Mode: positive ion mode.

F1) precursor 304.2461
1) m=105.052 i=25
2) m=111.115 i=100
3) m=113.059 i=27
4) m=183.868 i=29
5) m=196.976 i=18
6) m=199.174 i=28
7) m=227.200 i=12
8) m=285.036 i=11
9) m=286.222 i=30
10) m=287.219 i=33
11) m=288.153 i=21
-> Ion formula probably C16H34NO4+. A better scan would help confirm this. Some main peaks are unassigned, so the spectrum may be mixed. Retention time: 58 s.

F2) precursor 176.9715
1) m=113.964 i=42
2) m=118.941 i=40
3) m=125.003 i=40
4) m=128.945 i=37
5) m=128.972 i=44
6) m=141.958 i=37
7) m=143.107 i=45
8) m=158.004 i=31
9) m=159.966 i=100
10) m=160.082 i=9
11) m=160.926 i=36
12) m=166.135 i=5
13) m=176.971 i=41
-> Ion formula probably CH7O6P2+. A better scan would help confirm this. Some main peaks are unassigned, so the spectrum may be mixed. Retention time: 58 s.

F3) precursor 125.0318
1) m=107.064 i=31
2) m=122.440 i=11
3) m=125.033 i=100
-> Ion formula probably C3H6N2NaO2+. Another ion of the same compound would help confirm this. Retention time: 75 s.

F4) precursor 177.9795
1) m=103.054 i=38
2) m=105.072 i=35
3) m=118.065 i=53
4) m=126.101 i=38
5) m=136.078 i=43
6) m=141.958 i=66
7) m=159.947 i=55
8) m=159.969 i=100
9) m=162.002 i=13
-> Ion formula probably C4H4NO5S+. Another ion of the same compound would help confirm this. Some main peaks are unassigned, so the spectrum may be mixed. Retention time: 87 s.

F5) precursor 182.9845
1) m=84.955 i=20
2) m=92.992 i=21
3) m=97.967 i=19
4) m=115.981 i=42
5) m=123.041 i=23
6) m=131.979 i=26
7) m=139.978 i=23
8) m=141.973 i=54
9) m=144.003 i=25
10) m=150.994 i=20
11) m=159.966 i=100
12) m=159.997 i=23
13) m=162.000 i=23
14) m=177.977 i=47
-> Reads as inorganic or metal-containing ion. A better scan would help confirm this. Retention time: 135 s.

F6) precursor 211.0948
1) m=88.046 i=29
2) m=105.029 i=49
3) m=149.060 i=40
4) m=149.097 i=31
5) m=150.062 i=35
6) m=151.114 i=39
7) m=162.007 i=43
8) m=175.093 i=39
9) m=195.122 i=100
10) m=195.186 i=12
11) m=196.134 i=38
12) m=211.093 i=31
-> Ion formula probably C9H16NaO4+. The call may need more than this one scan. Some main peaks are unassigned, so the spectrum may be mixed. Retention time: 139 s.

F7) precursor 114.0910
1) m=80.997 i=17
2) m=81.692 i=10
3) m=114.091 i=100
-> The ion is C6H12NO+. A better scan would help confirm this. Retention time: 142 s.

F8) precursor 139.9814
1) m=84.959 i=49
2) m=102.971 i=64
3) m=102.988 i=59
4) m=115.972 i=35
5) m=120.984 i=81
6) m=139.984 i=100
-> Reads as inorganic or metal-containing ion. A better scan would help confirm this. Retention time: 149 s.

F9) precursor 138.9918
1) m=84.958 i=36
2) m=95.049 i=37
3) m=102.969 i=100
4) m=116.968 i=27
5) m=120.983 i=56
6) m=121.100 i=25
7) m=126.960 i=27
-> Probably not a sample metabolite as such: calcium adduct ion, CaCH7O5+. Retention time: 154 s.

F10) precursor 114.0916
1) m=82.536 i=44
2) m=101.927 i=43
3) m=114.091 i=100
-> Ion formula probably C6H12NO+. A better scan would help confirm this. Retention time: 194 s.

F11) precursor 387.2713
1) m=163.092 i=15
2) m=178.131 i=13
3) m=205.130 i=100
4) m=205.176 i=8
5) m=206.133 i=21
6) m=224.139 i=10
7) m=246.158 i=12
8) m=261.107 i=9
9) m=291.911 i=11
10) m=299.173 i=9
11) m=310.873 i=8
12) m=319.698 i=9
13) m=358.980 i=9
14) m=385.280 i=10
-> The ion is C20H36N4NaO2+. A better scan would help confirm this. Retention time: 203 s.
Fragment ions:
299.173: C16H24N2NaO2+
205.130: C10H18N2NaO+
178.131: C8H17N3Na+

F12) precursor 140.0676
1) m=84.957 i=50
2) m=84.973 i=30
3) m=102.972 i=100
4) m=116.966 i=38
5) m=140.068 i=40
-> Ion formula probably C5H11NNaO2+. Another ion of the same compound would help confirm this. Some main peaks are unassigned, so the spectrum may be mixed. Retention time: 209 s.

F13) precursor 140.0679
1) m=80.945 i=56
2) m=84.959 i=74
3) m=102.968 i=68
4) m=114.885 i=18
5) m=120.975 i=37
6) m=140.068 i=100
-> Ion formula probably C5H11NNaO2+. Another ion of the same compound would help confirm this. Some main peaks are unassigned, so the spectrum may be mixed. Retention time: 247 s.

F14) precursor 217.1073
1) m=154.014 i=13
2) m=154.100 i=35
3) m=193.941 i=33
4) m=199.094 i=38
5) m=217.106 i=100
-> Ion formula probably C10H17O5+. Another ion of the same compound would help confirm this. Retention time: 274 s.

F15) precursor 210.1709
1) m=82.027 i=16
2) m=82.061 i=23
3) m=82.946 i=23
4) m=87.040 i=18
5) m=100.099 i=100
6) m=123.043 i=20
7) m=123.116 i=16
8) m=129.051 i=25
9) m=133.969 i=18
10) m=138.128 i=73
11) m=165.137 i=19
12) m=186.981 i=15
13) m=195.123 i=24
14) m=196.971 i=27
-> Unassigned. Retention time: 292 s.

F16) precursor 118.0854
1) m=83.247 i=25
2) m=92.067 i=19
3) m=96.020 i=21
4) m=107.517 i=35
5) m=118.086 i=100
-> Ion formula probably C5H12NO2+. A better scan would help confirm this. Retention time: 292 s.

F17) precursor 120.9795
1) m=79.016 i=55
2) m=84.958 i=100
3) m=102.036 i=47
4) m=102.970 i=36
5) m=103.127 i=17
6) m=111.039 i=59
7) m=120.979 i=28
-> Neutral losses: H2O to 102.970, 2 H2O to 84.958. Retention time: 296 s.

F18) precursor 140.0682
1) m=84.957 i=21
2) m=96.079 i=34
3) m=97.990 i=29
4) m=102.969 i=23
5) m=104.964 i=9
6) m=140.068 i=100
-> Ion formula probably C5H11NNaO2+. Retention time: 297 s.

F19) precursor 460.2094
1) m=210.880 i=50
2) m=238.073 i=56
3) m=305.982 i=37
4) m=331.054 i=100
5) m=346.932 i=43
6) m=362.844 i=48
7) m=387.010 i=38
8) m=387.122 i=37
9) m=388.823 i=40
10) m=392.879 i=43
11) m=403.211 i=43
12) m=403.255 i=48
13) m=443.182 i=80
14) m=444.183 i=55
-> Neutral losses: NH3 to 443.182. Ranked ion formulas (unconfirmed): C21H35NO8P+, score 0.10. Retention time: 368 s.

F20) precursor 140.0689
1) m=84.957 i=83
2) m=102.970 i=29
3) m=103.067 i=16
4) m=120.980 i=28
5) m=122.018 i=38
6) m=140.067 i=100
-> Ion formula probably C5H11NNaO2+. Another ion of the same compound would help confirm this. Retention time: 375 s.

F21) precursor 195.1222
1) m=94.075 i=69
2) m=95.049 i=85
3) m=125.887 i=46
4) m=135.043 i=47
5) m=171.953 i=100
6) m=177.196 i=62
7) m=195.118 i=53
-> Ion formula probably C8H19O5+. Possibly formed in the source. Retention time: 379 s.

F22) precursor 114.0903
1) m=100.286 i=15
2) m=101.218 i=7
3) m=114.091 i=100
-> Ion formula probably C6H12NO+. A better scan would help confirm this. Retention time: 397 s.

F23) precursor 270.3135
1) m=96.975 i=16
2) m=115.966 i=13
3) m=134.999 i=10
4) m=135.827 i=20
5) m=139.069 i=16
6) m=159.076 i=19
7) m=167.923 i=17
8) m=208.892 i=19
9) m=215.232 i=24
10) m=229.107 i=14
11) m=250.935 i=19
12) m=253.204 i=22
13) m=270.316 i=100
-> Ion formula probably C18H40N+. A better scan would help confirm this. Some main peaks are unassigned, so the spectrum may be mixed. Retention time: 413 s.

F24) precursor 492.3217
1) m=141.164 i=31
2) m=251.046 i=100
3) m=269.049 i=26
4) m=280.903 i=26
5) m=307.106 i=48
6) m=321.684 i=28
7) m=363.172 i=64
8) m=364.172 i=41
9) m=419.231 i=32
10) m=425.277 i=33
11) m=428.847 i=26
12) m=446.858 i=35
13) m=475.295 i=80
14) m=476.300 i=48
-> Ion formula probably C28H47NO4P+. The call may need more than this one scan. Some main peaks are unassigned, so the spectrum may be mixed. Retention time: 460 s.

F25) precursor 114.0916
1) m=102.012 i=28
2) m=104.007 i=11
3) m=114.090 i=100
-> Ion formula probably C6H12NO+. A better scan would help confirm this. Retention time: 469 s.

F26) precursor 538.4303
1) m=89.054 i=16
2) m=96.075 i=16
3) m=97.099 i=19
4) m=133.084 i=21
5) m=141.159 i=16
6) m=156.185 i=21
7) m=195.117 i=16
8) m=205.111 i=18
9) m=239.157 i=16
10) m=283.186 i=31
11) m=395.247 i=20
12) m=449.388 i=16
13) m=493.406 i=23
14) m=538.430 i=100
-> Neutral losses: CH3NO to 493.406. Retention time: 502 s.

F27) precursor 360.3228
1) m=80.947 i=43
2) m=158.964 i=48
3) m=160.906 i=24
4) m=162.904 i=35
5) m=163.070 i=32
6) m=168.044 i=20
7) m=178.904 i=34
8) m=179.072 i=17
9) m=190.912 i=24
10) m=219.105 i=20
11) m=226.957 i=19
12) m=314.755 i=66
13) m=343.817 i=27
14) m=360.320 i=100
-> Ion formula probably C22H43NNaO+. Another ion of the same compound would help confirm this. Some main peaks are unassigned, so the spectrum may be mixed. Retention time: 521 s.

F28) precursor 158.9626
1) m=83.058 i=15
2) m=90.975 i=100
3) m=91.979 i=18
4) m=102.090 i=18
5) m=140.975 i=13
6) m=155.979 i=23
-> Probably not a sample metabolite as such: salt cluster ion, C2H2O4Na3+. A better scan would help confirm this. Retention time: 539 s.

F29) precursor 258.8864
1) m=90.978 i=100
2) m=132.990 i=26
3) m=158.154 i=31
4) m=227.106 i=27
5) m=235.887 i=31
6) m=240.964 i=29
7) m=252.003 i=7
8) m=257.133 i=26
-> Reads as inorganic or metal-containing ion. A better scan would help confirm this. Retention time: 572 s.

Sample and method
Source: Homo sapiens
MS platform: maXis
Treatment: personal products before study
Time: week 0.5
Method: C18 positive ESI, maXis Q-TOF
Study: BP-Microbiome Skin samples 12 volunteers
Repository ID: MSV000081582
